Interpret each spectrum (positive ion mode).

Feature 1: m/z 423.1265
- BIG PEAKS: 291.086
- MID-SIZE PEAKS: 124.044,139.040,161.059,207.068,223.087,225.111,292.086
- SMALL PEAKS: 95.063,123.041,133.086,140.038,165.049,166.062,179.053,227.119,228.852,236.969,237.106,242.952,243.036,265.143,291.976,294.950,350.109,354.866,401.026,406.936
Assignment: Tentatively Oc1ccc(C2Oc3cc(OC4OCC(O)C(O)C4O)cc(O)c3CC2O)cc1O or a related isomer (C20H22O10, [M+H]+). A better scan would help confirm this. It comes off at 1.5 min.
Structure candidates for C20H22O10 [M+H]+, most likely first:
9% OCC1OC(Oc2cc(O)c3c(c2)OC(c2ccc(O)c(O)c2)C(O)C3)C(O)C1O
8% Oc1ccc(C2Oc3cc(OC4OCC(O)C(O)C4O)cc(O)c3CC2O)cc1O
3% Oc1cc(O)c2c(c1)OC(c1ccc(O)c(O)c1)C(OC1OCC(O)C(O)C1O)C2
80% something else
Peak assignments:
133.086: C6H13O3+
161.059: C10H9O2+
225.111: C12H17O4+ (C8H6O6 lost)
291.086: C15H15O6+ (C5H8O4 lost)

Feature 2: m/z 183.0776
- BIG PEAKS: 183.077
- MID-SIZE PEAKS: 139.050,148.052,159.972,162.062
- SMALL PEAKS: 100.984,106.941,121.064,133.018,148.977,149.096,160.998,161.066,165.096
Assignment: Ion formula probably C6H16O4P+. A better scan would help confirm this. It comes off at 2.1 min.

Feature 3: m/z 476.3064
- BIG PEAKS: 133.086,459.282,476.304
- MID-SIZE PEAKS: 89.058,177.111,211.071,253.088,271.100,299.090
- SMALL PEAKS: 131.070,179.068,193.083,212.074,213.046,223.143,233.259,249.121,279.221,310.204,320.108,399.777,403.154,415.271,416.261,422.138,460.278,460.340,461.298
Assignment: Ion formula probably C20H46NO11+. It comes off at 2.5 min.

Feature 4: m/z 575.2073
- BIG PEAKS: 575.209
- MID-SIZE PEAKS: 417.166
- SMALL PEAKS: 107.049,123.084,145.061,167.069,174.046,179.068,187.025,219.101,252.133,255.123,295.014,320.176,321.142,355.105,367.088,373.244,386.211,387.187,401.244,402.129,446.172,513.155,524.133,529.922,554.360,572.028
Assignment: Ion formula probably C27H36NaO12+. A better scan would help confirm this. It comes off at 2.6 min.

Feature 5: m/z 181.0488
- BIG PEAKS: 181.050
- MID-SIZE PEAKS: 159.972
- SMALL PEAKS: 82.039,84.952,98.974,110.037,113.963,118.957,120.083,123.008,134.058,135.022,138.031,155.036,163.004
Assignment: Ion formula probably C9H9O4+. A better scan would help confirm this. It comes off at 2.6 min.

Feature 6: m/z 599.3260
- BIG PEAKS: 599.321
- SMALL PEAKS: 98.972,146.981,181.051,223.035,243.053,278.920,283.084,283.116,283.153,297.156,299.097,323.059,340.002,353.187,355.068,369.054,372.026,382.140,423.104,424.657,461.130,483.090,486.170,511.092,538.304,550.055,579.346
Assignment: Ion formula probably C25H52NaO14+. Another ion of the same compound would help confirm this. It comes off at 2.6 min.

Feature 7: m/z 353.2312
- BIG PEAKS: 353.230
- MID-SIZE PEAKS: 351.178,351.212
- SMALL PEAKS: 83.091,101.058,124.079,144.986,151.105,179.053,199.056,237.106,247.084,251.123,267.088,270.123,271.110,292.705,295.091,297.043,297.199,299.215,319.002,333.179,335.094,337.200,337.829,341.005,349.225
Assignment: Ion formula probably C20H33O5+. A better scan would help confirm this. It comes off at 3.1 min.

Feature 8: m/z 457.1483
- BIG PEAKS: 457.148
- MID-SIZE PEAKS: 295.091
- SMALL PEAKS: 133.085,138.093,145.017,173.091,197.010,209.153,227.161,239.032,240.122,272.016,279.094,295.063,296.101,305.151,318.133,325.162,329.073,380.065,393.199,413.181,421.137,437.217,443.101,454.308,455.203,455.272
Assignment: Ion formula probably C22H26NaO9+. Another ion of the same compound would help confirm this. It comes off at 3.1 min.
